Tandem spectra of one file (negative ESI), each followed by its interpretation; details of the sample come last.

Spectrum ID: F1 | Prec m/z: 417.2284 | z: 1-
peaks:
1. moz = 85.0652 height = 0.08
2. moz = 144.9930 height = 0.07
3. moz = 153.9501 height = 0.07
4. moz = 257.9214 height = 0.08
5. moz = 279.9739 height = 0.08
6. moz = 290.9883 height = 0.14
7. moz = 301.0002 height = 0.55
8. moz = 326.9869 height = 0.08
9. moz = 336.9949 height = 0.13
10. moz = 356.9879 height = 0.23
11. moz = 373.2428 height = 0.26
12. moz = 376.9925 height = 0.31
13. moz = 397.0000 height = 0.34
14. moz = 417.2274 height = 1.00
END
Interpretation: Composition C24H33O6-; not identified further. A better scan would help confirm this. The spectrum may be mixed. Retention time: 434 s. Energy setting: 40.

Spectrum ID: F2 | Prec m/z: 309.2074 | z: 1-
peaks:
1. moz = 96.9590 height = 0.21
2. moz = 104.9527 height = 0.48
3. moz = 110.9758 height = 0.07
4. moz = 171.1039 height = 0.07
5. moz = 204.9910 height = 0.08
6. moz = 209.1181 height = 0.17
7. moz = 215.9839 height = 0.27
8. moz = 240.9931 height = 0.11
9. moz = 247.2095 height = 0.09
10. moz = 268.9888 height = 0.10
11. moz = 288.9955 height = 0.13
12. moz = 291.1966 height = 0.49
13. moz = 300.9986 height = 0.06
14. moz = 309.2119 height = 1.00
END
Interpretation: No confident formula. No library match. Retention time: 433 s. Energy setting: 40.

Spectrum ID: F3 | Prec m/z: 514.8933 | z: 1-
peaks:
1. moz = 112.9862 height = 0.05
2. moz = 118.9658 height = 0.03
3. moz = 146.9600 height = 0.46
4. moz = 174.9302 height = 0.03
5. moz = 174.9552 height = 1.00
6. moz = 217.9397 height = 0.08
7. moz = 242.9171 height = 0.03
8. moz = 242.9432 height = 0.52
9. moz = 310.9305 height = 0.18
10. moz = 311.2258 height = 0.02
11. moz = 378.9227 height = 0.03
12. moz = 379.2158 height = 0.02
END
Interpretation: Likely inorganic or metal-containing ion. A better scan would help confirm this. Confidence 0.78. Retention time: 434 s. Energy setting: 40.

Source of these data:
Sample origin: Triticum aestivum
MS platform: Thermo Q Exactive HF-X Orbitrap
Study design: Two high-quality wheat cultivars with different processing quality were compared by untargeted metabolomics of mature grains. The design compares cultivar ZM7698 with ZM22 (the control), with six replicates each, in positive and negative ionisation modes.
Method: negative polarity, C18
Material: grain
Strain: Zhoumai 22
Extract: 80% methanol
This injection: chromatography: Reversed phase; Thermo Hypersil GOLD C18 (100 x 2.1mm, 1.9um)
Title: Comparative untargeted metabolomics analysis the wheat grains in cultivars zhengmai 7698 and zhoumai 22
